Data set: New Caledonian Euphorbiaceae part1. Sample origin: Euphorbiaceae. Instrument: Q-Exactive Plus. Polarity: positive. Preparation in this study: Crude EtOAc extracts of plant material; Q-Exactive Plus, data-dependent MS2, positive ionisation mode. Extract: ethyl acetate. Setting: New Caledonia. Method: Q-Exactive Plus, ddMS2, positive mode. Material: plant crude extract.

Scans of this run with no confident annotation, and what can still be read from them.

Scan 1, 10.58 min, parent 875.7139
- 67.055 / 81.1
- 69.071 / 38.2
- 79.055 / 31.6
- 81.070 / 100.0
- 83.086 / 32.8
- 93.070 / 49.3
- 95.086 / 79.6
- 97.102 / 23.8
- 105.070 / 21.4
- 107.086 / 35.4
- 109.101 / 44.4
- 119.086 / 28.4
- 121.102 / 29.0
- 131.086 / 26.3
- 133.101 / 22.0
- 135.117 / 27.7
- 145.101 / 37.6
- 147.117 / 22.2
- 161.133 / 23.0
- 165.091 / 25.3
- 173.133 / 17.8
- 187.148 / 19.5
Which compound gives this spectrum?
By mass alone: 131.086 C10H11+, 119.086 C9H11+, 109.101 C8H13+, 107.086 C8H11+, 105.070 C8H9+, 97.102 C7H13+, 95.086 C7H11+, 93.070 C7H9+, 83.086 C6H11+, 81.070 C6H9+, 79.055 C6H7+, 67.055 C5H7+.

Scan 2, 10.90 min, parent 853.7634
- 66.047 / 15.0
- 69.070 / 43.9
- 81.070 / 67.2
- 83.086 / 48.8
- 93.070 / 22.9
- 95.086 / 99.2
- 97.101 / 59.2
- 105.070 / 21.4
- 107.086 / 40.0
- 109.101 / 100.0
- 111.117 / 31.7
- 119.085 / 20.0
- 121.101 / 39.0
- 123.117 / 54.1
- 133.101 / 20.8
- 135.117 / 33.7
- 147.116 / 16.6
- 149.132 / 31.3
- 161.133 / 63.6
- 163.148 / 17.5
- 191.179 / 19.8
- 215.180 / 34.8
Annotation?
By mass alone: 163.148 C12H19+, 119.085 C9H11+, 111.117 C8H15+, 109.101 C8H13+, 107.086 C8H11+, 105.070 C8H9+, 97.101 C7H13+, 95.086 C7H11+, 93.070 C7H9+, 83.086 C6H11+, 81.070 C6H9+, 69.070 C5H9+.

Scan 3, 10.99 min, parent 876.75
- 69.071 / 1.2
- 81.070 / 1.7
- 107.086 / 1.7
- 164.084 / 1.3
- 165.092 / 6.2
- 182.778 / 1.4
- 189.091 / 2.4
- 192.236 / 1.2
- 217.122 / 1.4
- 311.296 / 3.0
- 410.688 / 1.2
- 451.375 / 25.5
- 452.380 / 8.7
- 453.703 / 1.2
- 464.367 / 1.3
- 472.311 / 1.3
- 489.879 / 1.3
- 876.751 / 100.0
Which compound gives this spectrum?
By mass alone: 165.092 C10H13O2+, 107.086 C8H11+, 81.070 C6H9+.
